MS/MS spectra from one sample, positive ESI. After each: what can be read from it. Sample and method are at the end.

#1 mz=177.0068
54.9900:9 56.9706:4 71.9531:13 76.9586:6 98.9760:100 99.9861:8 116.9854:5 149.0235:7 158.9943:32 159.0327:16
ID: Reads as metal adduct ion. Confidence 0.59. Retention time: 18.4 min.

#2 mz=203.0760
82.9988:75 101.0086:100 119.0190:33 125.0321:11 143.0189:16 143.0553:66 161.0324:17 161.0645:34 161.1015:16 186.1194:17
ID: Mass differences fit C2H4O2 to 143.0553. Retention time: 18.0 min.

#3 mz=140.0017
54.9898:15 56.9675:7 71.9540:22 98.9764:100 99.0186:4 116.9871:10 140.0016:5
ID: Reads as inorganic or metal-containing ion. Confidence 0.80. Retention time: 18.0 min.

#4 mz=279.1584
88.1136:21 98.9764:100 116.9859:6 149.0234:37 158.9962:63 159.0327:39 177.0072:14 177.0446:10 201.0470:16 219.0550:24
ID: Probably not a sample metabolite as such: calcium adduct ion, CaC10H27N2O4+. Confidence 0.73. Retention time: 11.7 min.

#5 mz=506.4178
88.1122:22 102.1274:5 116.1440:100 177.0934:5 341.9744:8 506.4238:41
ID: By mass alone: 116.1440 C7H18N+, 88.1122 C5H14N+. Ranked ion formulas (unconfirmed): C31H56NO4+ (51% of fragment height). Retention time: 11.7 min.

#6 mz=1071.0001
575.5010:3 603.5328:4[C39H71O4+] 659.5932:3 685.6117:6[C45H81O4+] 687.6265:8[C45H83O4+] 771.7189:10 773.7371:11[C51H97O4+] 797.7383:4[C53H97O4+] 1053.9744:3 1071.0022:100[C69H132NO6+ precursor]
ID: Ion formula probably C69H132NO6+. Retention time: 12.3 min.

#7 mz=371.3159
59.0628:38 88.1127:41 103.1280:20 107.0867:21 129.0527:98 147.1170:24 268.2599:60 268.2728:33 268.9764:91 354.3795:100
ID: By mass alone: 147.1170 C11H15+, 107.0867 C8H11+, 88.1127 C5H14N+. Retention time: 11.6 min.

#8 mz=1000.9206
88.1131:9 350.3394:3 579.5322:11 579.5573:7 659.6215:4[C40H83O6+] 661.6193:5[C43H81O4+] 866.8083:22[C58H106O4+•] 866.8412:10 983.8506:7 1000.9229:100[C64H122NO6+ precursor]
ID: Ion formula probably C64H122NO6+. A better scan would help confirm this. Confidence 0.80. Retention time: 11.0 min.

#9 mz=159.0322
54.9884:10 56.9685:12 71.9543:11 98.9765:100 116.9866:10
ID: Reads as inorganic or metal-containing ion. Confidence 0.80. Retention time: 18.2 min.

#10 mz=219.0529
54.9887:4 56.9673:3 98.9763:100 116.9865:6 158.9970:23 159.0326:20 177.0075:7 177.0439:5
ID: Reads as metal adduct ion. Confidence 0.60. Retention time: 18.4 min.

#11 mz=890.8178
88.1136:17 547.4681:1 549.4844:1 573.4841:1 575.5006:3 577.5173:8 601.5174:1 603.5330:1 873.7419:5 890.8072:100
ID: Ion formula C56H108NO6+; adduct and structure open. A better scan would help confirm this. Retention time: 10.2 min.

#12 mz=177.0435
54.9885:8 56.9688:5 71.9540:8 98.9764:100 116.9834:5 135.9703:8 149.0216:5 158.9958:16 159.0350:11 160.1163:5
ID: Reads as metal adduct ion. Confidence 0.84. Retention time: 18.2 min.

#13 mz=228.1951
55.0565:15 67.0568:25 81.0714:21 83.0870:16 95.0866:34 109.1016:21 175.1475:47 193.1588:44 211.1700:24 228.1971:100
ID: Ion C13H26NO2+, likely [M+H]+ of C13H25NO2; structure open. Retention time: 18.4 min.

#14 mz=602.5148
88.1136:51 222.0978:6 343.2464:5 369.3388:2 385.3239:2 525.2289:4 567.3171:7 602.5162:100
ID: Ion formula probably C38H68NO4+. A better scan would help confirm this. Retention time: 11.7 min.

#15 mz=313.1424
91.0549:89[C7H7+] 149.0228:100[C8H5O3+] 205.0864:17[C12H13O3+] 210.9304:10 239.0764:7 277.2183:5 295.2221:19 296.1691:5 296.1985:5 296.2241:11
ID: [M+H]+ of C19H20O4; probably Benzyl butyl phthalate, CCCCOC(=O)c1ccccc1C(=O)OCc1ccccc1 or a near isomer. A better scan would help confirm this. Confidence 0.85. Retention time: 18.0 min.
Possible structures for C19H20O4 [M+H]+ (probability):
  Benzyl butyl phthalate, CCCCOC(=O)c1ccccc1C(=O)OCc1ccccc1: 0.85
  not listed: 0.15

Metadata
Species: Rattus norvegicus
Sample: method: reversed phase LC-QTOF; feeding state: Fed; material: plasma; time: 52 weeks of diet; genotype: low capacity runner; treatment: caloric restriction 40%
Data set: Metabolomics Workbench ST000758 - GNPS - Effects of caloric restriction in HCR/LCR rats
